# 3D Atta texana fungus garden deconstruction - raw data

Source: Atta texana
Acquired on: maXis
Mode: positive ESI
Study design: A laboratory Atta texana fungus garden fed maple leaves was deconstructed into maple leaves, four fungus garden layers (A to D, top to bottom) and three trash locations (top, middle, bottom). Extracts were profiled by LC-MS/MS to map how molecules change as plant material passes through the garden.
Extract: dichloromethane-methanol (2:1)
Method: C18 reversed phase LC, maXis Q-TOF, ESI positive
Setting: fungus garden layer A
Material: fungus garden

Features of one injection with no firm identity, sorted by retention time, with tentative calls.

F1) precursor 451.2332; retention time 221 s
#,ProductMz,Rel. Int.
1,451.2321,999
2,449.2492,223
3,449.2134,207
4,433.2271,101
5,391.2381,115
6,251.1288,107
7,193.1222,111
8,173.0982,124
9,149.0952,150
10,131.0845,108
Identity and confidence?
Best ion formula, uncertain: C24H35O8+. A better scan would help confirm this.

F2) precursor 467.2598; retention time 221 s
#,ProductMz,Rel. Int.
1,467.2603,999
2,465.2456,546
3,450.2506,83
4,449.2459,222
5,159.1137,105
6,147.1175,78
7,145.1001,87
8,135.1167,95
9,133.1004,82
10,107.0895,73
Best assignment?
Best ion formula, uncertain: C23H40NaO8+. A better scan would help confirm this.

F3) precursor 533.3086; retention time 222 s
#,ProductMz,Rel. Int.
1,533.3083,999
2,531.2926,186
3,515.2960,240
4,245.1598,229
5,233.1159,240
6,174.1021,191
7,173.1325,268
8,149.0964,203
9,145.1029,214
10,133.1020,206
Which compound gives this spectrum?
Composition C30H45O8+; not identified further. A better scan would help confirm this.

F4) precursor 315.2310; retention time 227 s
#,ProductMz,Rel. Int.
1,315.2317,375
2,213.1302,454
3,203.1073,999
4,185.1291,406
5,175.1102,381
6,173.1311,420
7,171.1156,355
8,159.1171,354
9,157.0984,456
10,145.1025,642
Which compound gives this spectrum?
Composition C21H31O2+; not identified further. A better scan would help confirm this.

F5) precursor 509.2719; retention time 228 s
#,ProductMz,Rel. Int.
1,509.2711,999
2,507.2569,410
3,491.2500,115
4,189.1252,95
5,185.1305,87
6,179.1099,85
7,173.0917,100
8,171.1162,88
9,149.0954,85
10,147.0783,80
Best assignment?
Best ion formula, uncertain: C25H42NaO9+. Another ion of the same compound would help confirm this.
Fragment ions: 147.0783 = C8H12NaO+; 149.0954 = C10H13O+; 171.1162 = C13H15+; 189.1252 = C11H18NaO+; 509.2711 = C25H42NaO9+ precursor

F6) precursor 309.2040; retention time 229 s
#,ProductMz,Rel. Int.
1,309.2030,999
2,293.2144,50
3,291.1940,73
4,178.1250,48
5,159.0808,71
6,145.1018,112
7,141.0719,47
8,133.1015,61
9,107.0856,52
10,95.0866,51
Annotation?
Mass differences fit H2O to 291.1940. Small ions: 107.0856 C8H11+. Candidate ion formulas, none certain: C18H29O4+ (40% of fragment height). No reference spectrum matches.

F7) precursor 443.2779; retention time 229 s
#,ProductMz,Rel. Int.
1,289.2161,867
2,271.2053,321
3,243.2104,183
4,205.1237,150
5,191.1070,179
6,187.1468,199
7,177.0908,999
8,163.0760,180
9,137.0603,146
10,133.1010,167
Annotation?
Composition C27H39O5+; not identified further. A better scan would help confirm this.
Fragment ions: 133.1010 = C10H13+; 137.0603 = C8H9O2+; 163.0760 = C10H11O2+; 177.0908 = C11H13O2+; 191.1070 = C12H15O2+; 243.2104 = C18H27+; 271.2053 = C19H27O+ loss of C8H12O4; 289.2161 = C19H29O2+ loss of C8H10O3

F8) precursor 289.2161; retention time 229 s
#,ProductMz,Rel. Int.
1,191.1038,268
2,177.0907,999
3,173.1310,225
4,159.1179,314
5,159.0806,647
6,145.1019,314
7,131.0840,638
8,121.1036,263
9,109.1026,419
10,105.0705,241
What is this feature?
Likely formula C19H28O2 ([M+H]+, ion C19H29O2+).

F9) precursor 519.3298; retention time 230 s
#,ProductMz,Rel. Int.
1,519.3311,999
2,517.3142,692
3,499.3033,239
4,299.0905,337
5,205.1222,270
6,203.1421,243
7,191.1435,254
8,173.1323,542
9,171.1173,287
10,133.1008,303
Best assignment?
Best ion formula, uncertain: C30H47O7+.

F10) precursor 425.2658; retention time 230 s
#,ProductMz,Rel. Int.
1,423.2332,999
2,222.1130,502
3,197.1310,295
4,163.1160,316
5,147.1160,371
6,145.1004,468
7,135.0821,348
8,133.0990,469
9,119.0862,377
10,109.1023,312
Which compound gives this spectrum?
Small ions: 147.1160 C11H15+, 145.1004 C11H13+, 119.0862 C9H11+. Formula: undetermined. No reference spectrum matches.

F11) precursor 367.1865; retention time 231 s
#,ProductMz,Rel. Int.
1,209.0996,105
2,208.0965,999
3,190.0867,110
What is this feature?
Likely formula C18H26N2O6 ([M+H]+, ion C18H27N2O6+). A better scan would help confirm this.
Fragment ions: 190.0867 = C11H12NO2+ loss of C7H15NO4; 208.0965 = C11H14NO3+ loss of C7H13NO3

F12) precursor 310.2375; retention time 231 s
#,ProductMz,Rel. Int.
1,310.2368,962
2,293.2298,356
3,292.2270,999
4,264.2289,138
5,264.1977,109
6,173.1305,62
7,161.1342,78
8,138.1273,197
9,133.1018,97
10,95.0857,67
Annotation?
Likely formula C18H31NO3 ([M+H]+, ion C18H32NO3+).
Fragment ions: 95.0857 = C7H11+; 133.1018 = C10H13+ loss of C8H19NO3; 138.1273 = C9H16N+ loss of C9H16O3; 292.2270 = C18H30NO2+ loss of H2O; 310.2368 = C18H32NO3+ precursor

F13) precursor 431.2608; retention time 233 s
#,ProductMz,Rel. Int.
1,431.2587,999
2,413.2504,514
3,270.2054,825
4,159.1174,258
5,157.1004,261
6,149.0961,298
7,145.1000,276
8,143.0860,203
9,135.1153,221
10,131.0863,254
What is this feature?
Mass differences fit H2O to 413.2504. Small ions: 159.1174 C12H15+, 157.1004 C12H13+, 149.0961 C10H13O+, 143.0860 C11H11+, 131.0863 C10H11+. Formula: undetermined. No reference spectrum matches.

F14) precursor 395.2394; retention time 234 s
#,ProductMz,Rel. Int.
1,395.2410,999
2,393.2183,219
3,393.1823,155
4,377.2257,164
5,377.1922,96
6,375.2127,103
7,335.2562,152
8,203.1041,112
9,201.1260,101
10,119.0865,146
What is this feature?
Best ion formula, uncertain: C20H36NaO6+.

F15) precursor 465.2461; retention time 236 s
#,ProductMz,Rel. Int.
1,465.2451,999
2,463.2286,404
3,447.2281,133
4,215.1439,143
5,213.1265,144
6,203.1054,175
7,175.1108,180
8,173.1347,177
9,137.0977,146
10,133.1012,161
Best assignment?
Small ions: 133.1012 C10H13+. Formula: undetermined. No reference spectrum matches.
